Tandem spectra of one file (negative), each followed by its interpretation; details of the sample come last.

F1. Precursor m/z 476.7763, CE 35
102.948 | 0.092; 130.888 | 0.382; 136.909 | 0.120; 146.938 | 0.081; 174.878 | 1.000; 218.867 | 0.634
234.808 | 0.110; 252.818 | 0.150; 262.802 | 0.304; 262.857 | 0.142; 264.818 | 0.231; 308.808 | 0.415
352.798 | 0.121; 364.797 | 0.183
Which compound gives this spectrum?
Reads as inorganic or metal-containing ion. Retention time: 5 s.

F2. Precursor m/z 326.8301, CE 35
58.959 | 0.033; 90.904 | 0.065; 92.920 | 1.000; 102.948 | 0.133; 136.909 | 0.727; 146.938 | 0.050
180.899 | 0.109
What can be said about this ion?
Reads as inorganic or metal-containing ion. Retention time: 5 s.

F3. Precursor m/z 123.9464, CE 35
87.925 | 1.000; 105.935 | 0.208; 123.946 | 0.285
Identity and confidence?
Reads as inorganic or metal-containing ion. Retention time: 5 s.

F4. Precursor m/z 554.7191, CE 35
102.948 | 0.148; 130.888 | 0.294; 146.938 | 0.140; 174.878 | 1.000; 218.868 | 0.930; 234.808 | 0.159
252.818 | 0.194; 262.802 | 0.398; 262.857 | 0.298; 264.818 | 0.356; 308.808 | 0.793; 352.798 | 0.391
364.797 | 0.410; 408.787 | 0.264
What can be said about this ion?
Reads as inorganic or metal-containing ion. Retention time: 3 s.

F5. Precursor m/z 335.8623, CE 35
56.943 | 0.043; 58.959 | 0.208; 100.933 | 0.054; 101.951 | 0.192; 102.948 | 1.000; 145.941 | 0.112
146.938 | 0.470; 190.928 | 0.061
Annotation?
Reads as inorganic or metal-containing ion. Retention time: 4 s.

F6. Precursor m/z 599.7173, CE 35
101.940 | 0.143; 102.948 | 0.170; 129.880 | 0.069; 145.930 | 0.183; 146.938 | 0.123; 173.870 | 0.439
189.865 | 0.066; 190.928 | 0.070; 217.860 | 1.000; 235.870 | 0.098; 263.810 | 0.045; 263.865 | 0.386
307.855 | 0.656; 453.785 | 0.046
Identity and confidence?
Reads as inorganic or metal-containing ion. Retention time: 7 s.

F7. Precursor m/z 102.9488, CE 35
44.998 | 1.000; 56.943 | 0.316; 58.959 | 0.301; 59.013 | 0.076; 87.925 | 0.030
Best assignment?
Mass differences fit CO2 to 58.959, CH2O2 to 56.943. Retention time: 3 s.

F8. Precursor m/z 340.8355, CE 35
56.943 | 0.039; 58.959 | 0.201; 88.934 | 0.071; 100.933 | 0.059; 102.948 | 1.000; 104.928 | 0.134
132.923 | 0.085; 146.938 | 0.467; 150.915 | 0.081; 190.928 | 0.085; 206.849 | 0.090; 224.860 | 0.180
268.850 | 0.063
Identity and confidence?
Reads as inorganic or metal-containing ion. Retention time: 4 s.

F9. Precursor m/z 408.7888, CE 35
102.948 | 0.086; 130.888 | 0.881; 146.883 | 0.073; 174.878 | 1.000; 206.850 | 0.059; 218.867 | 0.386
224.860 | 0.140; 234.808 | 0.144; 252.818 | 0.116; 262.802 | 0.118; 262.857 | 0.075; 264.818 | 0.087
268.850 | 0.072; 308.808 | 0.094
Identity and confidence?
Reads as inorganic or metal-containing ion. Retention time: 3 s.

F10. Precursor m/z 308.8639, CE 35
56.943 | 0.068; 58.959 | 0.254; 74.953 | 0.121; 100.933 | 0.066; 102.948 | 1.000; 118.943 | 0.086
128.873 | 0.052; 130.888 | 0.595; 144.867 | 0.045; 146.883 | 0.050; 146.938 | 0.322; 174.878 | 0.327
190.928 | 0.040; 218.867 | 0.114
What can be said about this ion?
Reads as inorganic or metal-containing ion. Retention time: 3 s.

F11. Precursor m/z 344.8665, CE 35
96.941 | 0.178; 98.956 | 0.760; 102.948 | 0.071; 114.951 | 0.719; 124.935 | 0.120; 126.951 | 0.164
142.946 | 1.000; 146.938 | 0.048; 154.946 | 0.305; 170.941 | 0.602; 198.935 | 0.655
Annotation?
Reads as inorganic or metal-containing ion. Retention time: 4 s.

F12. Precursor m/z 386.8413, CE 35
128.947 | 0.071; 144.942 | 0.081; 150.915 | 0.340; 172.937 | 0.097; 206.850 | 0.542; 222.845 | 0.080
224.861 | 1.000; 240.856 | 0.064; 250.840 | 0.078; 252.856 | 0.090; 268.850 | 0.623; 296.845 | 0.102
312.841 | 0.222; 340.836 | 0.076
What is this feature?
Reads as inorganic or metal-containing ion. Retention time: 5 s.

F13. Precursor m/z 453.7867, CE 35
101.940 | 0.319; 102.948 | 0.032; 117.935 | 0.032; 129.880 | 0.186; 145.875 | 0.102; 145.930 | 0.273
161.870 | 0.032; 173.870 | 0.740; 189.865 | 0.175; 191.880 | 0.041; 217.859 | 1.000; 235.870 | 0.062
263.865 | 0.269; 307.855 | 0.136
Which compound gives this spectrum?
Reads as inorganic or metal-containing ion. Retention time: 5 s.

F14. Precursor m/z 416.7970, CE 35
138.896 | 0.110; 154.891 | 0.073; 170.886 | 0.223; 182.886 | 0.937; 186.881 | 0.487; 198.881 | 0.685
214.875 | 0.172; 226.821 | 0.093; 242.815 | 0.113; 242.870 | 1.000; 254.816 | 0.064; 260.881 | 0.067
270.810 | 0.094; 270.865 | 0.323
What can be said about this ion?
Reads as inorganic or metal-containing ion. Retention time: 4 s.

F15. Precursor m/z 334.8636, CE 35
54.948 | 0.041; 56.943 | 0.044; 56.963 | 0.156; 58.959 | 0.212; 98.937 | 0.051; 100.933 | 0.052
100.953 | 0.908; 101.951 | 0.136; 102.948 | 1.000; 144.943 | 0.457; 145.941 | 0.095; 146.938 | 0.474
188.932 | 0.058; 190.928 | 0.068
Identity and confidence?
Reads as inorganic or metal-containing ion. Retention time: 3 s.

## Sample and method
Source: Homo sapiens
MS platform: Thermo Orbitrap Fusion Lumos Tribrid
Preparation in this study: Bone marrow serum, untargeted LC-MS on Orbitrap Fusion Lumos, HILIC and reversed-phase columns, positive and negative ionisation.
Sample metadata: time: day 28 after CAR T infusion; method: reversed-phase negative; material: bone marrow serum; treatment: CD19 CAR T cell therapy; clinical group: leukemia, long-term responder to CD19 CAR T therapy
Dataset: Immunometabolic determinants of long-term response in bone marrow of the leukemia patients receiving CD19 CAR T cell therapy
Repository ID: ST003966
